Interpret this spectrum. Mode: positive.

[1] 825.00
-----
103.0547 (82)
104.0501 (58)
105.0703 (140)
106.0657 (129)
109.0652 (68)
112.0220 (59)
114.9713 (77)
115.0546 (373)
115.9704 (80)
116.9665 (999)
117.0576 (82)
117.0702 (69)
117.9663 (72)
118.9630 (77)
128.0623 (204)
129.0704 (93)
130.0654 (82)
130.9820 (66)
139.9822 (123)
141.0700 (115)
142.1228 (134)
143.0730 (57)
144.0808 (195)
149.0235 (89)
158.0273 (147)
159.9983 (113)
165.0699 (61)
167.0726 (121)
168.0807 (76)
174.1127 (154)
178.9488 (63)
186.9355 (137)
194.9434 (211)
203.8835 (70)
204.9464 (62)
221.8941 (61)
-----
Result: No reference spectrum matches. No formula scored well. By mass alone: 174.1127 C8H16NO3+, 144.0808 C10H10N+, 142.1228 C8H16NO+, 141.0700 C11H9+, 130.0654 C9H8N+, 129.0704 C10H9+, 117.0702 C9H9+, 115.0546 C9H7+, 109.0652 C7H9O+, 106.0657 C7H8N+, 105.0703 C8H9+, 104.0501 C7H6N+, 103.0547 C8H7+. tR 214 s.

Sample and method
Acquired on: Q Exactive HF
Preparation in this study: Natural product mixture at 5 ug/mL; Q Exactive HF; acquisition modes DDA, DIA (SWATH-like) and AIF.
Method: all-ion fragmentation (AIF), Q Exactive HF
Material: mixture of natural product standards
Run type: standard
Dose: 5 ug/mL
Project: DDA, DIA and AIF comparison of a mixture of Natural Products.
